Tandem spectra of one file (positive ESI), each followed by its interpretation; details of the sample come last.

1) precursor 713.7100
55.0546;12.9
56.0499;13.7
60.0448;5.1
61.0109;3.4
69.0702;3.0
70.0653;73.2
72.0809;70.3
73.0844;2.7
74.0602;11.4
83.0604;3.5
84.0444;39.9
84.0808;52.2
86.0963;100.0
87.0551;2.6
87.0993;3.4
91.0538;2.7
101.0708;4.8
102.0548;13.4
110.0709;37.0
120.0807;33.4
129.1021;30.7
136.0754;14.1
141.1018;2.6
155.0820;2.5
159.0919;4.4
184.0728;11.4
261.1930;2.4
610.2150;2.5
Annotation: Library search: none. Formula candidates: C44H93N2O4+ (score 0.45, explains 89%). Low-mass fragments fit 136.0754 C8H10NO+, 129.1021 C6H13N2O+, 120.0807 C8H10N+, 110.0709 C5H8N3+, 102.0548 C4H8NO2+, 86.0963 C5H12N+, 84.0808 C5H10N+, 84.0444 C4H6NO+, 74.0602 C3H8NO+, 72.0809 C4H10N+, 70.0653 C4H8N+, 60.0448 C2H6NO+, 56.0499 C3H6N+, 55.0546 C4H7+. Commonly read as 120.0807 (phenylalanine immonium), 110.0709 (histidine immonium), 84.0808 (lysine or pipecolate immonium), though other structures fit. Retention 275 s.

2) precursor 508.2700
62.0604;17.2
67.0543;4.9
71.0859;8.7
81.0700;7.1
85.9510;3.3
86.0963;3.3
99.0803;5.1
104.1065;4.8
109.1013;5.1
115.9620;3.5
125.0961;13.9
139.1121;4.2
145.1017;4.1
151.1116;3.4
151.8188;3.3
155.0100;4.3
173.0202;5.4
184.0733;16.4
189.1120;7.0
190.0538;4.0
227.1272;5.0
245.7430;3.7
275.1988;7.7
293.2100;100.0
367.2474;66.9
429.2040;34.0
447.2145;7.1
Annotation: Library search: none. Formula candidates: C30H38NO6+ (score 0.10, explains 87%). Low-mass fragments fit 125.0961 C8H13O+, 109.1013 C8H13+, 99.0803 C6H11O+, 81.0700 C6H9+, 71.0859 C5H11+, 62.0604 C2H8NO+. Retention 275 s.

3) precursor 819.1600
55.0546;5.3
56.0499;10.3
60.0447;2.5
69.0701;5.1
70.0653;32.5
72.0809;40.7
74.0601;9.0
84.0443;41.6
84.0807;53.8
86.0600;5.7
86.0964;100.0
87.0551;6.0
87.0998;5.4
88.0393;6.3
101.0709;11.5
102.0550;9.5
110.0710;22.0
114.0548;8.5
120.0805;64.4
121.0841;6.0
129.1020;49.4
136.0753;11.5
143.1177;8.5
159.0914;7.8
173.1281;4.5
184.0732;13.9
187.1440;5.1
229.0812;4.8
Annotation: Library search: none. No confident formula. Low-mass fragments fit 159.0914 C10H11N2+, 143.1177 C7H15N2O+, 136.0753 C8H10NO+, 129.1020 C6H13N2O+, 120.0805 C8H10N+, 114.0548 C5H8NO2+, 110.0710 C5H8N3+, 102.0550 C4H8NO2+, 101.0709 C4H9N2O+, 88.0393 C3H6NO2+, 87.0551 C3H7N2O+, 86.0964 C5H12N+, 86.0600 C4H8NO+, 84.0807 C5H10N+, 84.0443 C4H6NO+, 74.0601 C3H8NO+, 72.0809 C4H10N+, 70.0653 C4H8N+, 69.0701 C5H9+, 56.0499 C3H6N+, 55.0546 C4H7+. Commonly read as 120.0805 (phenylalanine immonium), 110.0710 (histidine immonium), 84.0807 (lysine or pipecolate immonium), though other structures fit. Retention 284 s.

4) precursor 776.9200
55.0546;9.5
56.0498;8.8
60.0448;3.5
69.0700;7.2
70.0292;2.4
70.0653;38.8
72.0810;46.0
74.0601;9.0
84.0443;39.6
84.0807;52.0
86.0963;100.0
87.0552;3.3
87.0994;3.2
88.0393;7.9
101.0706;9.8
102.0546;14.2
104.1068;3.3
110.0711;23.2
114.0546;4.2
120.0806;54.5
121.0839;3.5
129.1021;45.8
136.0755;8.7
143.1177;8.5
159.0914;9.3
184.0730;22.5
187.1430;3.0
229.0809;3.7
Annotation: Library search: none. No confident formula. Low-mass fragments fit 159.0914 C10H11N2+, 143.1177 C7H15N2O+, 136.0755 C8H10NO+, 129.1021 C6H13N2O+, 120.0806 C8H10N+, 110.0711 C5H8N3+, 102.0546 C4H8NO2+, 101.0706 C4H9N2O+, 88.0393 C3H6NO2+, 86.0963 C5H12N+, 84.0807 C5H10N+, 84.0443 C4H6NO+, 74.0601 C3H8NO+, 72.0810 C4H10N+, 70.0653 C4H8N+, 69.0700 C5H9+, 56.0498 C3H6N+, 55.0546 C4H7+. Commonly read as 120.0806 (phenylalanine immonium), 110.0711 (histidine immonium), 84.0807 (lysine or pipecolate immonium), though other structures fit. Retention 284 s.

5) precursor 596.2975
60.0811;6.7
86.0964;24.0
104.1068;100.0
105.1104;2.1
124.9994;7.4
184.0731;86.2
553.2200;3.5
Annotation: Ion formula probably C30H47NO9P+. Another ion of the same compound would help confirm this. Retention 287 s.
Annotated peaks: m/z 60.0811 C3H10N+; m/z 86.0964 C5H12N+; m/z 104.1068 C5H14NO+; m/z 124.9994 C2H6O4P+; m/z 184.0731 C5H15NO4P+

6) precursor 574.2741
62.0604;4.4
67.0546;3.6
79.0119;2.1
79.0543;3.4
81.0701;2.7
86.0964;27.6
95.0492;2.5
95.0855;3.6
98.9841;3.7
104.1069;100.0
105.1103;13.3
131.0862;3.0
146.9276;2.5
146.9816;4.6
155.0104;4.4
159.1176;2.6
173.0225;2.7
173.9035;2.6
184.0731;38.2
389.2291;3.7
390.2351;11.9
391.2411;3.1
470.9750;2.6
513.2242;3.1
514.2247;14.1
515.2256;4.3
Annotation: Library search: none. No confident formula. Low-mass fragments fit 104.1069 C5H14NO+, 86.0964 C5H12N+. Commonly read as 104.1069 (choline), though other structures fit. Retention 289 s.

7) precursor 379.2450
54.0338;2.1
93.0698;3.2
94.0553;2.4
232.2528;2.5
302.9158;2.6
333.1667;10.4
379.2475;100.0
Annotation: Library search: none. No confident formula. Low-mass fragments fit 93.0698 C7H9+, 54.0338 C3H4N+. Retention 289 s.

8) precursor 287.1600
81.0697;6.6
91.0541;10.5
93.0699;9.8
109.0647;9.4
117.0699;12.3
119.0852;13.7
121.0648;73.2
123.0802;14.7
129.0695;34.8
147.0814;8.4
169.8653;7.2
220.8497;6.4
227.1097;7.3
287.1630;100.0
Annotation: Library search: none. Formula candidates: C13H23N2O5+ (score 0.40, explains 78%). Low-mass fragments fit 123.0802 C8H11O+, 121.0648 C8H9O+, 119.0852 C9H11+, 117.0699 C9H9+, 109.0647 C7H9O+, 93.0699 C7H9+, 91.0541 C7H7+, 81.0697 C6H9+. Retention 291 s.

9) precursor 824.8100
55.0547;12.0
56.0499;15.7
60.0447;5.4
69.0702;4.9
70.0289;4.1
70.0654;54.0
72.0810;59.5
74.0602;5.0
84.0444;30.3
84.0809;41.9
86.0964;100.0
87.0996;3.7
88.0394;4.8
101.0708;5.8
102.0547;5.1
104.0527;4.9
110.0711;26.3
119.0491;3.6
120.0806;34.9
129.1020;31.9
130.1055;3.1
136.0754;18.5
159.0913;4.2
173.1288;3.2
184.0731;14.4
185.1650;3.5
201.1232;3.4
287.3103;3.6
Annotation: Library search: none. No confident formula. Low-mass fragments fit 136.0754 C8H10NO+, 129.1020 C6H13N2O+, 120.0806 C8H10N+, 110.0711 C5H8N3+, 102.0547 C4H8NO2+, 101.0708 C4H9N2O+, 86.0964 C5H12N+, 84.0809 C5H10N+, 84.0444 C4H6NO+, 72.0810 C4H10N+, 70.0654 C4H8N+, 60.0447 C2H6NO+, 56.0499 C3H6N+, 55.0547 C4H7+. Commonly read as 136.0754 (tyrosine immonium), 120.0806 (phenylalanine immonium), 110.0711 (histidine immonium), though other structures fit. Retention 291 s.

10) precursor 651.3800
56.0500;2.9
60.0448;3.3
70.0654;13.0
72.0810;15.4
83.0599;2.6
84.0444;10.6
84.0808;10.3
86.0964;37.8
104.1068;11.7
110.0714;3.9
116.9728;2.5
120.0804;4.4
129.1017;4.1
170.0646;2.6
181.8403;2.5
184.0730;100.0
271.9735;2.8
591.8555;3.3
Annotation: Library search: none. No confident formula. Low-mass fragments fit 104.1068 C5H14NO+, 86.0964 C5H12N+, 84.0808 C5H10N+, 84.0444 C4H6NO+, 72.0810 C4H10N+, 70.0654 C4H8N+. Retention 296 s.

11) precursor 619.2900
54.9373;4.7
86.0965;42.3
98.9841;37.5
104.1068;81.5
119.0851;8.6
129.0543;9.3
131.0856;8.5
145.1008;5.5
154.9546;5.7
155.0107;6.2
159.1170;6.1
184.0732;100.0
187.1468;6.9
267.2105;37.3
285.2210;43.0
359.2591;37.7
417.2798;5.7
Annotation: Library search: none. No confident formula. Low-mass fragments fit 159.1170 C12H15+, 145.1008 C11H13+, 131.0856 C10H11+, 129.0543 C6H9O3+, 119.0851 C9H11+, 104.1068 C5H14NO+, 86.0965 C5H12N+. Commonly read as 104.1068 (choline), though other structures fit. Retention 296 s.

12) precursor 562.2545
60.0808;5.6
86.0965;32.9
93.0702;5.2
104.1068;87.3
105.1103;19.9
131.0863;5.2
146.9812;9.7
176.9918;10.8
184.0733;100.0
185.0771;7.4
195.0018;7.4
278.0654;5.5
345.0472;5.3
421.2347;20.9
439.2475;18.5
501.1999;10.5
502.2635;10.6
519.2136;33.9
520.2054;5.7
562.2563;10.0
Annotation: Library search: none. No confident formula. Precursor loses C2H8NO4P to 421.2347. Low-mass fragments fit 104.1068 C5H14NO+, 93.0702 C7H9+, 86.0965 C5H12N+, 60.0808 C3H10N+. Commonly read as 104.1068 (choline), though other structures fit. Retention 308 s.

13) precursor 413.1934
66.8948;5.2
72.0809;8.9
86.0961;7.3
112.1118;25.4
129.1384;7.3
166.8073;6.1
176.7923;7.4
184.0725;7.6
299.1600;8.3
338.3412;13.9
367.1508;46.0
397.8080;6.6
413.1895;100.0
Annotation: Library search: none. No confident formula. Precursor loses C2H6O to 367.1508. Low-mass fragments fit 129.1384 C7H17N2+, 112.1118 C7H14N+, 86.0961 C5H12N+, 72.0809 C4H10N+. Retention 319 s.

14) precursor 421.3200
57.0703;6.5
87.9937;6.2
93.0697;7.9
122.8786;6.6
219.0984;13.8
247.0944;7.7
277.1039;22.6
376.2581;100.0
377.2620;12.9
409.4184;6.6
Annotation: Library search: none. No confident formula. Low-mass fragments fit 93.0697 C7H9+, 57.0703 C4H9+. Retention 321 s.

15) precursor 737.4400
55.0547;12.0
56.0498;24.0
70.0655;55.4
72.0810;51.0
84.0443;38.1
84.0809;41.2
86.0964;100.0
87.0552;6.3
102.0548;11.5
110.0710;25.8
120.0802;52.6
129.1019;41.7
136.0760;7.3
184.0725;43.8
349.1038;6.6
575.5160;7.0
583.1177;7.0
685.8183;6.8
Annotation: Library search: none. No confident formula. Low-mass fragments fit 136.0760 C8H10NO+, 129.1019 C6H13N2O+, 120.0802 C8H10N+, 110.0710 C5H8N3+, 102.0548 C4H8NO2+, 87.0552 C3H7N2O+, 86.0964 C5H12N+, 84.0809 C5H10N+, 84.0443 C4H6NO+, 72.0810 C4H10N+, 70.0655 C4H8N+, 56.0498 C3H6N+, 55.0547 C4H7+. Commonly read as 120.0802 (phenylalanine immonium), 110.0710 (histidine immonium), 84.0809 (lysine or pipecolate immonium), though other structures fit. Retention 329 s.

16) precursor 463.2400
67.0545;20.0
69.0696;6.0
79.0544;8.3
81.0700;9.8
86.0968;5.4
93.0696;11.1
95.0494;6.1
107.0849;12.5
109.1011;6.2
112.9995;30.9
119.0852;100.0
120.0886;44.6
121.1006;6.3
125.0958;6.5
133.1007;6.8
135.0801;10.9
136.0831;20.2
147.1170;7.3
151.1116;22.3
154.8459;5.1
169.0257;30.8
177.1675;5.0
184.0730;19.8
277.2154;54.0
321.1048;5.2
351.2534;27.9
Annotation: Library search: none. No confident formula. Low-mass fragments fit 151.1116 C10H15O+, 147.1170 C11H15+, 135.0801 C9H11O+, 133.1007 C10H13+, 125.0958 C8H13O+, 121.1006 C9H13+, 119.0852 C9H11+, 109.1011 C8H13+, 107.0849 C8H11+, 95.0494 C6H7O+, 93.0696 C7H9+, 86.0968 C5H12N+, 81.0700 C6H9+, 79.0544 C6H7+, 69.0696 C5H9+, 67.0545 C5H7+. Retention 332 s.

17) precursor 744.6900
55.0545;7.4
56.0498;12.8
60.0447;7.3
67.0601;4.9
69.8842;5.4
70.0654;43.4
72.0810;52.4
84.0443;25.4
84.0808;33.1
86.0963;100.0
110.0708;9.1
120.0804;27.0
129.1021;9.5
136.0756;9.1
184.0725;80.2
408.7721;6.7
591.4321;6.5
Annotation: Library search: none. No confident formula. Low-mass fragments fit 136.0756 C8H10NO+, 129.1021 C6H13N2O+, 120.0804 C8H10N+, 110.0708 C5H8N3+, 86.0963 C5H12N+, 84.0808 C5H10N+, 84.0443 C4H6NO+, 72.0810 C4H10N+, 70.0654 C4H8N+, 60.0447 C2H6NO+, 56.0498 C3H6N+, 55.0545 C4H7+. Commonly read as 120.0804 (phenylalanine immonium), 84.0808 (lysine or pipecolate immonium), 84.0443 (glutamate or glutamine fragment), though other structures fit. Retention 335 s.

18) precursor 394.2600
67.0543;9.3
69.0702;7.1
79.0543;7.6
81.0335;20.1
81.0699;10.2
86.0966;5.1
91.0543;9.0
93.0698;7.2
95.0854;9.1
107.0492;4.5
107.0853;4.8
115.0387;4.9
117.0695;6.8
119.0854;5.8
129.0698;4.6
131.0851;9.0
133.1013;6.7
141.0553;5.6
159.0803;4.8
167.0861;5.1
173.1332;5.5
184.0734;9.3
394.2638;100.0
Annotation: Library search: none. Formula candidates: C19H40NO5S+ (score 0.10, explains 87%). Low-mass fragments fit 133.1013 C10H13+, 131.0851 C10H11+, 129.0698 C10H9+, 119.0854 C9H11+, 117.0695 C9H9+, 115.0387 C5H7O3+, 107.0853 C8H11+, 107.0492 C7H7O+, 95.0854 C7H11+, 93.0698 C7H9+, 91.0543 C7H7+, 86.0966 C5H12N+, 81.0699 C6H9+, 81.0335 C5H5O+, 79.0543 C6H7+, 69.0702 C5H9+, 67.0543 C5H7+. Commonly read as 91.0543 (benzyl or tropylium), though other structures fit. Retention 337 s.

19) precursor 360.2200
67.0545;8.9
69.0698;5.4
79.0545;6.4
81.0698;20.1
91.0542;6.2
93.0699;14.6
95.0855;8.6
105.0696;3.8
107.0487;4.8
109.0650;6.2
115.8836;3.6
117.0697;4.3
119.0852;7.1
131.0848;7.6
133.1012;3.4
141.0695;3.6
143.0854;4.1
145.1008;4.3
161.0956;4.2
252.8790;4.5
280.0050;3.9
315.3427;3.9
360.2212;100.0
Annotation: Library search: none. Formula candidates: C18H34NO4S+ (score 0.38, explains 84%). Low-mass fragments fit 145.1008 C11H13+, 143.0854 C11H11+, 141.0695 C11H9+, 133.1012 C10H13+, 131.0848 C10H11+, 119.0852 C9H11+, 117.0697 C9H9+, 109.0650 C7H9O+, 107.0487 C7H7O+, 105.0696 C8H9+, 95.0855 C7H11+, 93.0699 C7H9+, 91.0542 C7H7+, 81.0698 C6H9+, 79.0545 C6H7+, 69.0698 C5H9+, 67.0545 C5H7+. Commonly read as 91.0542 (benzyl or tropylium), though other structures fit. Retention 337 s.

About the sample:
Sample origin: Mus musculus
Acquired on: Q Exactive
Preparation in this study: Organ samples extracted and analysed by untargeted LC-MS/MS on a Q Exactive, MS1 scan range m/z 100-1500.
Run details: sex: female
Data set: ABX 3D Mouse Plates 22-28
Keywords: 3DMouse
